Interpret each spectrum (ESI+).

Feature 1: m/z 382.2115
111.0799/54 C7H11O+
123.0810/124 C8H11O+
123.1186/67
145.0536/68
152.1443/59
153.1068/62
181.0868/55
196.1063/58
211.1222/66 C14H15N2+
221.1620/136
222.1742/59
245.1517/60 C14H19N3O+•
276.1410/60
295.1325/73 C19H19O3+ loss of C3H9N3
319.1804/250 C21H23N2O+ loss of CH5NO2
336.2091/117
337.1955/100
354.2163/522 C21H28N3O2+ loss of CO
355.2201/106
365.2289/55
382.2113/999 C22H28N3O3+ precursor
ID: Ion C22H28N3O3+, likely [M+H]+ of C22H27N3O3; structure open. This scan alone may not settle the call. Elutes at 2.7 min.

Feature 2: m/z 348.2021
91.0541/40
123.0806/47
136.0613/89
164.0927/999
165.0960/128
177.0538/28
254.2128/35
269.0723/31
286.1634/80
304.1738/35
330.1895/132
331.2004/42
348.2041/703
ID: Mass differences fit H2O to 330.1895. Fragments with one fitting formula: 164.0927 C7H10N5+, 136.0613 C5H6N5+. No formula scored well. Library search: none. Elutes at 2.9 min.

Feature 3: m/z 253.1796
79.0557/56
81.0696/44 C6H9+
82.0736/28
91.0534/156 C7H7+
93.0696/174 C7H9+
95.0855/48 C7H11+
97.0633/45
103.0552/39
105.0694/185 C8H9+
107.0864/125
109.0652/31
109.1006/43 C8H13+
111.0803/35
116.0607/55
117.0683/70
119.0872/96
121.0997/88
123.0794/69 C8H11O+
128.0602/36
129.0699/99 C10H9+
130.0689/30
131.0852/999 C10H11+
132.0900/187
133.1009/130 C10H13+
134.1050/25
135.1178/59
137.0969/68
139.1110/35
142.0757/41
143.0843/53
145.1033/56
147.0843/33
148.1137/26
149.0935/40
157.0971/31
159.1163/75 C12H15+ loss of C3H10O3
ID: Ion C15H25O3+, likely [M+H]+ of C15H24O3; structure open. Elutes at 3.0 min.

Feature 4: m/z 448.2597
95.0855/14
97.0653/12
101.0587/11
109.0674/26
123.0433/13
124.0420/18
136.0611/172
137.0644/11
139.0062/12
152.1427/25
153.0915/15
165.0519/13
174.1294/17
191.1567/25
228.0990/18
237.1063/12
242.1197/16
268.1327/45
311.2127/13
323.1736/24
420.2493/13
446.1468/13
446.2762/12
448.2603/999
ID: Fragments with one fitting formula: 152.1427 C10H18N+, 95.0855 C7H11+. No formula scored well. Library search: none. Elutes at 3.5 min.

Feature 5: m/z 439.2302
97.0662/35
109.1020/23
113.0654/21
114.0272/20
123.0416/45
135.1160/38 C10H15+
137.0564/30 C6H10NaO2+
138.0357/20
143.0356/21
147.1160/21 C11H15+
163.1122/20 C11H15O+
175.0226/22 C6H7O6+
177.0879/20 C9H14NaO2+
181.0820/53 C8H14NaO3+
195.0582/32
205.0678/389 C6H14NaO6+
206.0743/36
209.0748/25
229.1292/25
237.1098/22 C11H18NaO4+
251.0815/21
253.1052/31 C13H17O5+
261.1113/28
267.0728/42
267.1143/34
267.1562/22 C13H24NaO4+
279.1218/46
291.1680/22
293.1362/36 C14H22NaO5+
321.0738/24
325.1711/21
393.1337/32
405.2522/30
437.2402/24
437.2775/27
439.2315/999 C21H36NaO8+ precursor
ID: Tentative composition C21H36NaO8+. Elutes at 3.6 min.

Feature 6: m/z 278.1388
119.0724/58
134.0620/86
135.0668/37
136.0729/35
144.0804/74 C10H10N+
145.0875/34
146.0592/63 C9H8NO+
148.0759/43 C9H10NO+
150.0551/110 C8H8NO2+
156.0810/52 C11H10N+
158.0595/58 C10H8NO+
158.0967/98 C11H12N+
160.0750/79 C10H10NO+
163.0624/125 C9H9NO2+•
164.0700/148 C9H10NO2+
170.0946/47
171.1040/34
172.0764/132
172.1120/57 C12H14N+
176.0701/519 C10H10NO2+
177.0743/45
186.0901/43 C12H12NO+ loss of C3H8O3
186.1273/147 C13H16N+ loss of C2H4O4
188.1429/52 C13H18N+ loss of C2H2O4
189.0778/34
190.0865/472 C11H12NO2+ loss of C4H8O2
191.0894/45
196.1106/55 C14H14N+ loss of CH6O4
204.1028/32
214.1221/534 C14H16NO+ loss of CH2O2 + H2O
215.1251/87
224.1059/43 C15H14NO+ loss of 3 H2O
232.1335/999
233.1361/140
242.1171/180 C15H16NO2+ loss of 2 H2O
260.1290/95
ID: Ion C15H20NO4+, likely [M+H]+ of C15H19NO4; structure open. Elutes at 3.6 min.

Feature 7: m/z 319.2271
135.0807/82 C9H11O+
145.0991/96
158.0698/85
159.0444/251 C10H7O2+
159.0799/395 C11H11O+
161.0959/182 C11H13O+
171.0791/372 C12H11O+
172.0863/127
173.0956/913 C12H13O+
174.1002/150
175.1081/86
185.0963/592
186.1013/113
187.1116/548 C13H15O+
198.1047/85
199.1116/151
200.1178/86
201.1270/448 C14H17O+
202.1311/94
203.1430/277 C14H19O+
207.0652/381
213.1274/999
214.1317/190
215.1398/162
227.1432/254
229.1586/571 C16H21O+ loss of C4H10O2
230.1617/85
231.1376/581 C15H19O2+ loss of C5H12O
241.1577/225 C17H21O+ loss of C3H10O2
243.1745/160 C17H23O+ loss of C3H8O2
255.1752/137
257.1894/161 C18H25O+ loss of C2H6O2
271.2052/99 C19H27O+ loss of CH4O2
283.2048/696 C20H27O+ loss of 2 H2O
284.2097/101
301.2169/102
ID: Ion C20H31O3+, likely [M+H]+ of C20H30O3; structure open. Elutes at 4.0 min.
Candidates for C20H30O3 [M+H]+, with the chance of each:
  CC(C)=CCCC(CO)C1CCC(CO)c2c(O)cc(C)cc21 16%
  CC(C)=CCCC(C)C1CCC(CO)c2c(O)cc(CO)cc21 6%
  CC(C)=CCCC(C)C1CC(O)C(CO)c2c(O)cc(C)cc21 5%
  CC(C)=CCCC(C)C1c2cc(C)cc(O)c2C(CO)CC1O 3%
  other 70%

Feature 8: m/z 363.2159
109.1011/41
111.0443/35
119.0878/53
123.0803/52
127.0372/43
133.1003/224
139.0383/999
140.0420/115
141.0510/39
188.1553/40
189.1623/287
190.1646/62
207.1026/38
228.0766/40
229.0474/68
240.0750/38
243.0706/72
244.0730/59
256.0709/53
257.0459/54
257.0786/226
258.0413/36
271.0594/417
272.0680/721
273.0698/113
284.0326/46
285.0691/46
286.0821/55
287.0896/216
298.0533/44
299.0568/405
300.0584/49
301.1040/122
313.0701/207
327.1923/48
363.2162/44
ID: Ion C21H31O5+, likely [M+H]+ of C21H30O5; structure open. Some main peaks are unassigned, so the spectrum may be mixed. Elutes at 4.0 min.

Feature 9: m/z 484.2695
96.0431/40
114.0544/999 C5H8NO2+
115.0570/101
123.0406/43
135.0445/43 C8H7O2+
137.0581/30
137.0983/24
161.0582/34
163.0384/833 C9H7O3+
163.0704/30
164.0402/92
177.0909/22
181.0822/56
187.0755/22
189.1627/24
205.1213/21
209.0768/28
223.0899/21
237.1063/40
267.1196/31
276.0871/643
277.0897/105
325.2155/49 C22H29O2+
ID: Ion C28H38NO6+, likely [M+H]+ of C28H37NO6; structure open. Elutes at 4.1 min.

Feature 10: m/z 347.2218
79.0571/54
97.0642/116 C6H9O+
107.0885/89
109.0660/55
109.1008/68 C8H13+
111.0812/102
113.0593/176 C6H9O2+
121.0988/52
123.0791/102 C8H11O+
136.0139/61
137.0974/60
139.0394/999 C7H7O3+
141.0550/64 C7H9O3+
151.0753/72 C9H11O2+
153.0899/57 C9H13O2+
165.0562/104
165.0883/65
165.1249/60
179.0721/57
181.0506/52
184.0587/76
189.0881/64
189.1289/65
191.1802/212
192.1779/55
202.1048/78
203.1084/52
209.0432/583
210.0474/141
255.0534/78
276.1978/168
329.2143/81
345.2529/58
ID: Ion C21H31O4+, likely [M+H]+ of C21H30O4; structure open. Elutes at 4.2 min.

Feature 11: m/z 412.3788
95.0849/122 C7H11+
102.0901/226 C5H12NO+
113.0589/94 C6H9O2+
119.0837/212
121.0605/81
123.0401/128
123.0801/146 C8H11O+
123.1176/136
137.0540/69
137.0962/62 C9H13O+
139.1089/62
145.0534/193
151.0740/85 C9H11O2+
151.1102/73
163.0390/161
163.0735/139
179.0675/100
191.1792/113 C14H23+
197.0764/107
202.1066/451
203.1094/155
207.0994/76
209.0765/148
250.1467/65
251.0870/85
255.2311/659 C16H31O2+
256.2389/209
272.2596/211
273.2630/101
283.2617/280 C18H35O2+
284.2699/94
312.2516/198 C18H34NO3+
312.2896/999 C19H38NO2+
313.2866/157 C23H37+ loss of C2H13NO3
340.3235/100
412.3770/287 C25H50NO3+ precursor
ID: Tentative composition C25H50NO3+. Elutes at 4.9 min.

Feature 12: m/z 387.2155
81.0701/92 C6H9+
97.0636/77 C6H9O+
109.0645/69 C7H9O+
119.0847/84 C9H11+
123.1163/85 C9H15+
131.0851/187 C10H11+
135.0772/89
138.0646/72
139.0723/74
143.0847/93 C11H11+
145.1001/90 C11H13+
159.0818/121
159.1168/77 C12H15+
169.1004/131 C13H13+
171.0815/142
171.1144/67
172.0823/60
181.0874/90
183.1138/67
185.0953/77 C13H13O+
187.1104/86 C13H15O+
195.1143/95
198.1048/61
199.1124/143
203.1436/113
209.0845/64
213.1265/999 C15H17O+
214.1322/169
227.1438/116
228.1525/83
241.1570/127 C17H21O+
242.1650/90
255.1199/67
283.2039/660 C20H27O+
283.2606/69
284.2084/67
ID: Tentative composition C23H31O5+. Elutes at 4.9 min.
Candidates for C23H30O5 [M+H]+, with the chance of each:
  Anecortave acetate, CC(=O)OCC(=O)C1(O)CCC2C3CCC4=CC(=O)CCC4(C)C3=CCC21C 28%
  CC=C(C)C(=O)OC1CC=C2Cc3occ(C)c3C(OC(=O)CC)C2(C)C1C 6%
  CCC(C)=CC(=O)OC1c2c(C)coc2CC2=CCC(OC(C)=O)C(C)C21C 5%
  other 61%

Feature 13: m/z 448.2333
95.0867/101
107.0847/79 C8H11+
109.1009/87 C8H13+
119.0853/101 C9H11+
121.1004/120 C9H13+
123.1161/81 C9H15+
124.0014/113
124.0393/174 C6H6NO2+
133.1005/132 C10H13+
147.1168/92 C11H15+
149.1314/78 C11H17+
159.1156/72 C12H15+
163.1484/69 C12H19+
166.0514/81
173.1327/65 C13H17+
177.1632/157 C13H21+
184.0248/129
184.0597/294 C8H10NO4+
189.1635/329 C14H21+
191.1790/286 C14H23+
194.0441/172 C9H8NO4+
201.1642/69
202.0352/171
203.1789/75 C15H23+
204.0507/114
212.0566/123
217.1955/112
219.2081/60
230.0305/166
230.0659/999 C9H12NO6+
231.0704/115
244.0815/150 C10H14NO6+
248.0391/123
420.2397/165
430.2251/171
448.2328/166 C24H34NO7+ precursor
ID: Ion C24H34NO7+, likely [M+H]+ of C24H33NO7; structure open. Elutes at 5.0 min.

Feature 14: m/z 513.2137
121.0588/81
123.0423/160
123.0814/132
135.1162/96 C10H15+
137.0629/120
163.0745/89 C10H11O2+
170.1527/289
179.0690/97 C10H11O3+
181.0849/171 C10H13O3+
195.0990/123 C9H13N3O2+•
209.0788/178
251.1275/133
255.1227/99
256.0714/87 C13H10N3O3+
267.1174/126
297.1104/266 C18H17O4+
298.1109/80
313.1053/490 C18H17O5+
314.1147/86
325.1650/105 C18H21N4O2+
326.0775/207 C16H12N3O5+
327.0894/711 C21H13NO3+•
328.0887/135
339.1225/564
341.1032/999 C20H13N4O2+
342.1091/661 C20H14N4O2+•
343.1148/369 C17H17N3O5+•
383.2127/77
431.1863/355 C28H23N4O+ loss of CH6O4
449.1937/173 C25H27N3O5+•
459.1773/188 C26H25N3O5+•
467.2043/254 C28H27N4O3+ loss of CH2O2
477.1848/179
478.1878/110
495.2015/399 C29H27N4O4+ loss of H2O
496.2040/91
ID: Tentative composition C29H29N4O5+. Elutes at 5.0 min.

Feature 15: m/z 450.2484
95.0857/170 C7H11+
107.0842/128 C8H11+
109.1012/88 C8H13+
121.1012/150 C9H13+
123.1150/137
124.0021/210
133.1000/104 C10H13+
135.1154/157 C10H15+
140.0345/112 C6H6NO3+
149.1324/194 C11H17+
154.0512/115
156.0271/83
163.1471/137 C12H19+
184.0242/228 C7H6NO5+
184.0591/88 C8H10NO4+
189.1640/212 C14H21+
191.1797/418 C14H23+
200.0539/93 C8H10NO5+
202.0337/413 C7H8NO6+
204.0509/270
205.1950/319 C15H25+
212.0557/115
216.0511/116
219.2112/94
229.1930/98
230.0296/441 C8H8NO7+
230.0650/239 C9H12NO6+
244.0842/80
246.0607/172 C9H12NO7+
248.0404/347
260.0761/266 C10H14NO7+
340.1418/137
350.1601/107 C18H24NO6+
352.1386/85 C17H22NO7+ loss of C7H14
432.2394/290
450.2481/999 C24H36NO7+ precursor
ID: Ion C24H36NO7+, likely [M+H]+ of C24H35NO7; structure open. Elutes at 5.1 min.

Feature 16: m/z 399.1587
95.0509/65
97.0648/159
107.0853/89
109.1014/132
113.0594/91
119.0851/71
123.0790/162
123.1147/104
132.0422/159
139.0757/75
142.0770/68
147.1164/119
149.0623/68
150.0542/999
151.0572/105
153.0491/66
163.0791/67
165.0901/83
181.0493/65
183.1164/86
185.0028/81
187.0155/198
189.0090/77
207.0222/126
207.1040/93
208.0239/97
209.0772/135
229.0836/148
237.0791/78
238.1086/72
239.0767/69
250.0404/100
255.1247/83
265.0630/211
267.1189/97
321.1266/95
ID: Fragments with one fitting formula: 147.1164 C11H15+, 119.0851 C9H11+, 113.0594 C6H9O2+, 109.1014 C8H13+, 107.0853 C8H11+, 97.0648 C6H9O+. No formula scored well. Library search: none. Elutes at 5.4 min.

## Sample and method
Source: Mortierella alpina
MS platform: impact HD
Preparation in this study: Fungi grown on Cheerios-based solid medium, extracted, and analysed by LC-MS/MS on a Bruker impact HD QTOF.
Material: fungal culture extract
Medium: Cheerios-based medium
Project: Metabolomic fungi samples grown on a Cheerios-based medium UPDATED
Tags: Metabolomic, fungi, Microbes, Cheerios
Accession: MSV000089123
